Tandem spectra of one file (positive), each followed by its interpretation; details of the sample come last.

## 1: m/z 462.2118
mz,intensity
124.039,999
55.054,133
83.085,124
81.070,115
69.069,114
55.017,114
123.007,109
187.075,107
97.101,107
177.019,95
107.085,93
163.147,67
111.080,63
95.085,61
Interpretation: Tentative composition C24H32NO8+. (p = 0.53). Elutes at 400 s.
Peaks:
- 187.075 = C12H11O2+
- 163.147 = C12H19+
- 124.039 = C6H6NO2+
- 111.080 = C7H11O+
- 107.085 = C8H11+
- 97.101 = C7H13+
- 95.085 = C7H11+
- 83.085 = C6H11+
- 81.070 = C6H9+
- 69.069 = C5H9+
- 55.054 = C4H7+
- 55.017 = C3H3O+

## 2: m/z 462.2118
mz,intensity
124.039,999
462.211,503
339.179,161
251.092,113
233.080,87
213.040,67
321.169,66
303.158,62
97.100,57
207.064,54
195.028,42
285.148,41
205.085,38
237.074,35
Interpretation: Fragments with one fitting formula: 124.039 C6H6NO2+, 97.100 C7H13+. Elutes at 399 s.

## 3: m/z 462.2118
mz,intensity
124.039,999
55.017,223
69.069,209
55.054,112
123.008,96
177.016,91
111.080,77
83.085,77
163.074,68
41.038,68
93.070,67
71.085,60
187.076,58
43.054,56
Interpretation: Tentative composition C24H32NO8+. (p = 0.53). Elutes at 398 s.
Peaks:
- 187.076 = C12H11O2+
- 163.074 = C10H11O2+
- 124.039 = C6H6NO2+
- 111.080 = C7H11O+
- 93.070 = C7H9+
- 83.085 = C6H11+
- 71.085 = C5H11+
- 69.069 = C5H9+
- 55.054 = C4H7+
- 55.017 = C3H3O+
- 43.054 = C3H7+
- 41.038 = C3H5+

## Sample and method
Source: Aspergillus section Flavi
MS platform: Agilent Quadrupole Time-of-Flight LC/MS
Preparation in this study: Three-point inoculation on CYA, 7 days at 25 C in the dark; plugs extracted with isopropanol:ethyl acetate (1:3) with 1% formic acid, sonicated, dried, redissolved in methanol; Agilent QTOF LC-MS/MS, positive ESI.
Medium: Czapek yeast agar (CYA)
Time: 7 days
Extract: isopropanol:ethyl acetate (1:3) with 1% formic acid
Material: agar culture plugs
Dataset: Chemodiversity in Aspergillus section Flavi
